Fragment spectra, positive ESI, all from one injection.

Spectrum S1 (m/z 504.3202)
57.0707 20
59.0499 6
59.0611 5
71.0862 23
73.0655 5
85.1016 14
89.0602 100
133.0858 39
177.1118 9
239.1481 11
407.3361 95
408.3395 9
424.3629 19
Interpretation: [M+NH4]+ of C22H46O9S; probably C12-alkyl-5-ethoxy-sulfate, CCCCCCCCCCCCOCCOCCOCCOCCOCCOS(=O)(=O)O or a near isomer. Likely class: Organic sulfuric acids and derivatives. Confidence 0.72. Retention time: 159 s.
Peak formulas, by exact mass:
- 239.1481 C14H23OS+
- 177.1118 C8H17O4+
- 133.0858 C6H13O3+
- 89.0602 C4H9O2+
- 85.1016 C6H13+
- 73.0655 C4H9O+
- 71.0862 C5H11+
- 59.0499 C3H7O+
- 57.0707 C4H9+
Ranked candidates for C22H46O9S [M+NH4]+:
- C12-alkyl-5-ethoxy-sulfate, CCCCCCCCCCCCOCCOCCOCCOCCOCCOS(=O)(=O)O (0.72)
- other (0.28)

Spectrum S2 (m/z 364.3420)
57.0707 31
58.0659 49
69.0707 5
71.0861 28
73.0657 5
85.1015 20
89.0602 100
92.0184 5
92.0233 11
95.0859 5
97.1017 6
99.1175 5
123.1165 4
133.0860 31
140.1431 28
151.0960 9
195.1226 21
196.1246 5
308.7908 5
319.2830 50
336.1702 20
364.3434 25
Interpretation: Ion formula probably C20H46NO4+. Confidence 0.71. Retention time: 159 s.
Peak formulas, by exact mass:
- 364.3434 precursor
- 151.0960 C6H15O4+
- 123.1165 C9H15+
- 99.1175 C7H15+
- 97.1017 C7H13+
- 95.0859 C7H11+
- 85.1015 C6H13+
- 73.0657 C4H9O+
- 71.0861 C5H11+
- 69.0707 C5H9+
- 57.0707 C4H9+

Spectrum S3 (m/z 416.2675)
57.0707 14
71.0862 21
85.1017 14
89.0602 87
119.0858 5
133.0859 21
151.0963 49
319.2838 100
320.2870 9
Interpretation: Ion formula C18H42NO7S+; adduct and structure open. Likely class: Organic sulfuric acids and derivatives. Confidence 0.99. Retention time: 160 s.
Peak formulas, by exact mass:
- 151.0963 C6H15O4+
- 133.0859 C6H13O3+
- 119.0858 C9H11+
- 89.0602 C4H9O2+
- 85.1017 C6H13+
- 71.0862 C5H11+
- 57.0707 C4H9+

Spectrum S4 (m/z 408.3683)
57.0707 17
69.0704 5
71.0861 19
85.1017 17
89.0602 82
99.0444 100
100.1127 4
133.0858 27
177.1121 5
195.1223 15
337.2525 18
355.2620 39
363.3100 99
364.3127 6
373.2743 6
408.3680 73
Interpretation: Tentatively 2-[2-[2-(2-tetradecoxyethoxy)ethoxy]ethoxy]ethanol, CCCCCCCCCCCCCCOCCOCCOCCOCCO or a related isomer (C22H46O5, [M+NH4]+). Likely class: Organooxygen compounds. Confidence 0.65. Retention time: 160 s.
Peak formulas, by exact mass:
- 408.3680 precursor
- 195.1223 C8H19O5+
- 99.0444 C5H7O2+
- 85.1017 C6H13+
- 71.0861 C5H11+
- 69.0704 C5H9+
- 57.0707 C4H9+
Ranked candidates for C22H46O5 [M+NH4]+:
- 2-[2-[2-(2-tetradecoxyethoxy)ethoxy]ethoxy]ethanol, CCCCCCCCCCCCCCOCCOCCOCCOCCO (0.65)
- other (0.35)

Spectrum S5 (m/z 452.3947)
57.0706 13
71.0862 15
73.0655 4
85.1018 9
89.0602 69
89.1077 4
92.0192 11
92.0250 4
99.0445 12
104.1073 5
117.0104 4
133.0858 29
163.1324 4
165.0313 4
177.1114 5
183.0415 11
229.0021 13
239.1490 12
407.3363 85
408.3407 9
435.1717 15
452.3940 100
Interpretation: Ion formula C24H54NO6+; adduct and structure open. Likely class: Organooxygen compounds. Confidence 0.98. Retention time: 161 s.
Peak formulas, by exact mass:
- 452.3940 precursor
- 239.1490 C10H23O6+
- 163.1324 C8H19O3+
- 99.0445 C5H7O2+
- 85.1018 C6H13+
- 73.0655 C4H9O+
- 71.0862 C5H11+
- 57.0706 C4H9+

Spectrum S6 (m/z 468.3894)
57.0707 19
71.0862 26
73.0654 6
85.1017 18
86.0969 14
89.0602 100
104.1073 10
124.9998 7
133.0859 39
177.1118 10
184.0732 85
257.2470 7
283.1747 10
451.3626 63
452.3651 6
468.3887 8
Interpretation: Small ions: 133.0859 C6H13O3+, 104.1073 C5H14NO+, 89.0602 C4H9O2+, 86.0969 C5H12N+, 85.1017 C6H13+, 73.0654 C4H9O+, 71.0862 C5H11+. Commonly read as 133.0859 (polyethylene glycol unit), 89.0602 (polyethylene glycol unit), though other structures fit. Retention time: 162 s.

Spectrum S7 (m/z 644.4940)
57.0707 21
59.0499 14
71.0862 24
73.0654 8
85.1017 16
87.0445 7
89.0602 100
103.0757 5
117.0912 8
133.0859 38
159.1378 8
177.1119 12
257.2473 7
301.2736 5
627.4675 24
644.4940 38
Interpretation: Tentatively CCCCCCCCCCCCOCCOCCOCCOCCOCCOCCOCCOCCOCCOCCO or a related isomer (C32H66O11, [M+NH4]+). Likely class: Organooxygen compounds. Confidence 0.52. Retention time: 164 s.
Peak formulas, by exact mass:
- 644.4940 precursor
- 301.2736 C18H37O3+
- 257.2473 C16H33O2+
- 177.1119 C8H17O4+
- 159.1378 C9H19O2+
- 133.0859 C6H13O3+
- 117.0912 C6H13O2+
- 103.0757 C5H11O2+
- 89.0602 C4H9O2+
- 87.0445 C4H7O2+
- 85.1017 C6H13+
- 73.0654 C4H9O+
- 71.0862 C5H11+
- 59.0499 C3H7O+
- 57.0707 C4H9+
Ranked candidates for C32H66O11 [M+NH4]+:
- CCCCCCCCCCCCOCCOCCOCCOCCOCCOCCOCCOCCOCCOCCO (0.32)
- other (0.68)

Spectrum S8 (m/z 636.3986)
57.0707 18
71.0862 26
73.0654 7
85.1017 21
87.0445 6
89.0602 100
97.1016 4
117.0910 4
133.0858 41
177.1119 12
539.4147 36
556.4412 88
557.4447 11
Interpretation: Tentatively CCCCCCCCCCCCOCCOCCOCCOCCOCCOCCOCCOCCOS(=O)(=O)O or a related isomer (C28H58O12S, [M+NH4]+). Likely class: Organic sulfuric acids and derivatives. Confidence 0.70. Retention time: 164 s.
Peak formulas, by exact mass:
- 177.1119 C8H17O4+
- 133.0858 C6H13O3+
- 117.0910 C6H13O2+
- 97.1016 C7H13+
- 89.0602 C4H9O2+
- 87.0445 C4H7O2+
- 85.1017 C6H13+
- 73.0654 C4H9O+
- 71.0862 C5H11+
- 57.0707 C4H9+
Ranked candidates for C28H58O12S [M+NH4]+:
- CCCCCCCCCCCCOCCOCCOCCOCCOCCOCCOCCOCCOS(=O)(=O)O (0.70)
- other (0.30)

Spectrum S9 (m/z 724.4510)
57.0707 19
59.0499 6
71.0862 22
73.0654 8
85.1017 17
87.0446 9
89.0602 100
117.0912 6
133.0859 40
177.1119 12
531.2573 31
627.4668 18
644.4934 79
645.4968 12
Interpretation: Tentatively CCCCCCCCCCCCOCCOCCOCCOCCOCCOCCOCCOCCOCCOCCOS(=O)(=O)O or a related isomer (C32H66O14S, [M+NH4]+). Likely class: Organic sulfuric acids and derivatives. Confidence 0.63. Retention time: 164 s.
Peak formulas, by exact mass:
- 177.1119 C8H17O4+
- 133.0859 C6H13O3+
- 117.0912 C6H13O2+
- 89.0602 C4H9O2+
- 87.0446 C4H7O2+
- 85.1017 C6H13+
- 73.0654 C4H9O+
- 71.0862 C5H11+
- 59.0499 C3H7O+
- 57.0707 C4H9+
Ranked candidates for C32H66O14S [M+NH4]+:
- CCCCCCCCCCCCOCCOCCOCCOCCOCCOCCOCCOCCOCCOCCOS(=O)(=O)O (0.63)
- other (0.37)

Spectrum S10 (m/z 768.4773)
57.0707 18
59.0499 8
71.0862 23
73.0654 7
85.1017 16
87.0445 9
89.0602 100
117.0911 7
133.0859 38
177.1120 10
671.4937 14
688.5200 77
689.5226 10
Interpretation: Likely formula C34H70O15S ([M+NH4]+, ion C34H74NO15S+). Confidence 0.76. Retention time: 164 s.
Peak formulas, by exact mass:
- 671.4937 C34H71O12+
- 177.1120 C8H17O4+
- 133.0859 C6H13O3+
- 117.0911 C6H13O2+
- 89.0602 C4H9O2+
- 87.0445 C4H7O2+
- 85.1017 C6H13+
- 73.0654 C4H9O+
- 71.0862 C5H11+
- 59.0499 C3H7O+
- 57.0707 C4H9+
Ranked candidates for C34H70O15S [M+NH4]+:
- CCCCCCCCCCCCOCCOCCOCCOCCOCCOCCOCCOCCOCCOCCOCCOS(=O)(=O)O (0.47)
- other (0.53)

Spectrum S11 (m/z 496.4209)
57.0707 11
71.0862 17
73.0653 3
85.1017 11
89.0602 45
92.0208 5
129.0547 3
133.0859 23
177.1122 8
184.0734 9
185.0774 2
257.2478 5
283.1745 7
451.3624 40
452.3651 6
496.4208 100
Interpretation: Tentatively 3,6,9,12,15,18-Hexaoxadotriacontan-1-ol, CCCCCCCCCCCCCCOCCOCCOCCOCCOCCOCCO or a related isomer (C26H54O7, [M+NH4]+). Likely class: Organooxygen compounds. Confidence 0.56. Retention time: 165 s.
Peak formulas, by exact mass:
- 496.4208 precursor
- 257.2478 C16H33O2+
- 129.0547 C6H9O3+
- 85.1017 C6H13+
- 73.0653 C4H9O+
- 71.0862 C5H11+
- 57.0707 C4H9+
Ranked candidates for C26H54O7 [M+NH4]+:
- 3,6,9,12,15,18-Hexaoxadotriacontan-1-ol, CCCCCCCCCCCCCCOCCOCCOCCOCCOCCOCCO (0.56)
- other (0.44)

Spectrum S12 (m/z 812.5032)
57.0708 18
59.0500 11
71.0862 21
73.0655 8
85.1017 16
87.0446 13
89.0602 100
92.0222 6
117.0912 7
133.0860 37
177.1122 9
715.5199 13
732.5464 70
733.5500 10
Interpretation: Ion formula probably C36H78NO16S+. Confidence 0.59. Retention time: 165 s.
Peak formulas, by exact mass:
- 715.5199 C36H75O13+
- 177.1122 C8H17O4+
- 133.0860 C6H13O3+
- 117.0912 C6H13O2+
- 89.0602 C4H9O2+
- 87.0446 C4H7O2+
- 85.1017 C6H13+
- 73.0655 C4H9O+
- 71.0862 C5H11+
- 59.0500 C3H7O+
- 57.0708 C4H9+
Ranked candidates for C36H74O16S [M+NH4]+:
- CCCCCCCCCCCCOCCOCCOCCOCCOCCOCCOCCOCCOCCOCCOCCOCCOS(=O)(=O)O (0.53)
- other (0.47)

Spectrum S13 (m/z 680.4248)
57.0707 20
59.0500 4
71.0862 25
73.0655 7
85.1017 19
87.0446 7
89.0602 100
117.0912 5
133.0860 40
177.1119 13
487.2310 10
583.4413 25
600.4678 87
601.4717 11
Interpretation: Tentatively CCCCCCCCCCCCOCCOCCOCCOCCOCCOCCOCCOCCOCCOS(=O)(=O)O or a related isomer (C30H62O13S, [M+NH4]+). Likely class: Organic sulfuric acids and derivatives. Confidence 0.50. Retention time: 165 s.
Peak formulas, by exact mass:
- 583.4413 C30H63O10+
- 177.1119 C8H17O4+
- 133.0860 C6H13O3+
- 117.0912 C6H13O2+
- 89.0602 C4H9O2+
- 87.0446 C4H7O2+
- 85.1017 C6H13+
- 73.0655 C4H9O+
- 71.0862 C5H11+
- 59.0500 C3H7O+
- 57.0707 C4H9+
Ranked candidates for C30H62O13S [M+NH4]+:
- CCCCCCCCCCCCOCCOCCOCCOCCOCCOCCOCCOCCOCCOS(=O)(=O)O (0.39)
- other (0.61)

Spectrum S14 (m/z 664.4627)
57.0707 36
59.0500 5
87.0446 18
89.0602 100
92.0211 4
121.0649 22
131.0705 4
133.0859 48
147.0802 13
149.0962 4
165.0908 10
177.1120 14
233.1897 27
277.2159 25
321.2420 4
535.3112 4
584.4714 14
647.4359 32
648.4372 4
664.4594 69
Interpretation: Small ions: 133.0859 C6H13O3+, 121.0649 C8H9O+, 89.0602 C4H9O2+, 87.0446 C4H7O2+. Commonly read as 133.0859 (polyethylene glycol unit), 89.0602 (polyethylene glycol unit), though other structures fit. Retention time: 165 s.

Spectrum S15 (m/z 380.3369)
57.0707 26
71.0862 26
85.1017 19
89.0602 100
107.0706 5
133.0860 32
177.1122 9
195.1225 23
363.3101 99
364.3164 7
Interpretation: Tentatively 3,6,9,12-Tetraoxatetracosan-1-ol, CCCCCCCCCCCCOCCOCCOCCOCCO or a related isomer (C20H42O5, [M+NH4]+). Likely class: Organooxygen compounds. Confidence 0.51. Retention time: 166 s.
Peak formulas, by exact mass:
- 195.1225 C8H19O5+
- 107.0706 C4H11O3+
- 85.1017 C6H13+
- 71.0862 C5H11+
- 57.0707 C4H9+
Ranked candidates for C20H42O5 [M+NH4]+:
- 3,6,9,12-Tetraoxatetracosan-1-ol, CCCCCCCCCCCCOCCOCCOCCOCCO (0.51)
- 2-[2-[2-[2-(9-methylundecoxy)ethoxy]ethoxy]ethoxy]ethanol, CCC(C)CCCCCCCCOCCOCCOCCOCCO (0.03)
- 2-[2-[2-[2-(10-methylundecoxy)ethoxy]ethoxy]ethoxy]ethanol, CC(C)CCCCCCCCCOCCOCCOCCOCCO (0.03)
- other (0.43)

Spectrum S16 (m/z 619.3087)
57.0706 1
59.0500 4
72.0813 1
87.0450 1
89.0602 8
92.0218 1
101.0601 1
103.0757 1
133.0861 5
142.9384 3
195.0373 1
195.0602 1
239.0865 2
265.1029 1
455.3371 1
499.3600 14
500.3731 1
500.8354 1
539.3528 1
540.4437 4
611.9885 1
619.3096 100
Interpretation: Small ions: 133.0861 C6H13O3+, 103.0757 C5H11O2+, 101.0601 C5H9O2+, 89.0602 C4H9O2+, 72.0813 C4H10N+. Commonly read as 133.0861 (polyethylene glycol unit), 89.0602 (polyethylene glycol unit), though other structures fit. Retention time: 166 s.

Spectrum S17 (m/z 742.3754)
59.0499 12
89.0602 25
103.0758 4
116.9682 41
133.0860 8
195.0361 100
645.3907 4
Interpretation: Small ions: 133.0860 C6H13O3+, 89.0602 C4H9O2+. Commonly read as 89.0602 (polyethylene glycol unit), though other structures fit. Retention time: 168 s.

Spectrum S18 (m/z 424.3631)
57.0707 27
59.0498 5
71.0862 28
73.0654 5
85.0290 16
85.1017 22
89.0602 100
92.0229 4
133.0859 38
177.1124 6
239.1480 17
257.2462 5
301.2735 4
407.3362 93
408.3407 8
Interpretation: [M+NH4]+ of C22H46O6; probably Laureth-5, CCCCCCCCCCCCOCCOCCOCCOCCOCCO or a near isomer. Likely class: Organooxygen compounds. Confidence 0.86. Retention time: 168 s.
Peak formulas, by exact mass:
- 85.1017 C6H13+
- 85.0290 C4H5O2+
- 73.0654 C4H9O+
- 71.0862 C5H11+
- 59.0498 C3H7O+
- 57.0707 C4H9+
Ranked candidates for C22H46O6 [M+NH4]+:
- Laureth-5, CCCCCCCCCCCCOCCOCCOCCOCCOCCO (0.37)
- other (0.63)

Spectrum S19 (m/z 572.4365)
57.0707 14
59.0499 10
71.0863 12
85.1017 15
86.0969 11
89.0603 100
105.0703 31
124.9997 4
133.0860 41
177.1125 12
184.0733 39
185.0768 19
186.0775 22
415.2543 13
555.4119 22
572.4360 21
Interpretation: Precursor loses NH3 to 555.4119. Small ions: 133.0860 C6H13O3+, 105.0703 C8H9+, 89.0603 C4H9O2+, 86.0969 C5H12N+, 85.1017 C6H13+, 71.0863 C5H11+. Commonly read as 133.0860 (polyethylene glycol unit), 89.0603 (polyethylene glycol unit), though other structures fit. Retention time: 174 s.

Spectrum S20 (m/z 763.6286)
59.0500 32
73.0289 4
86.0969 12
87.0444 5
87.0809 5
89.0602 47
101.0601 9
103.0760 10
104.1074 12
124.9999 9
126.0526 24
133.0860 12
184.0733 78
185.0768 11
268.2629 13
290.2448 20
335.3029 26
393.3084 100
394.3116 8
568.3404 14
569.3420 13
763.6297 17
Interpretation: Small ions: 133.0860 C6H13O3+, 104.1074 C5H14NO+, 103.0760 C5H11O2+, 101.0601 C5H9O2+, 89.0602 C4H9O2+, 86.0969 C5H12N+. Commonly read as 89.0602 (polyethylene glycol unit), though other structures fit. Retention time: 175 s.

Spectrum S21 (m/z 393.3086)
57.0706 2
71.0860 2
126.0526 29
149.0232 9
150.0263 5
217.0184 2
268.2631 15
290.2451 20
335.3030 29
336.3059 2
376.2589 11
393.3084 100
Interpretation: [M+Na]+ of C21H42N2O3; probably Myristamidopropyl betaine, CCCCCCCCCCCCCC(=O)NCCC[N+](C)(C)CC(=O)[O-] or a near isomer. Retention time: 176 s.

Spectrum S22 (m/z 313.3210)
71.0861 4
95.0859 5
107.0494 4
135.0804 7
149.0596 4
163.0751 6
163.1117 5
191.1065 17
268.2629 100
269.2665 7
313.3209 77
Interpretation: Ion formula C19H41N2O+; adduct and structure open. Retention time: 176 s.

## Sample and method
Source: Homo sapiens
Instrument: Q-Exactive MS
Study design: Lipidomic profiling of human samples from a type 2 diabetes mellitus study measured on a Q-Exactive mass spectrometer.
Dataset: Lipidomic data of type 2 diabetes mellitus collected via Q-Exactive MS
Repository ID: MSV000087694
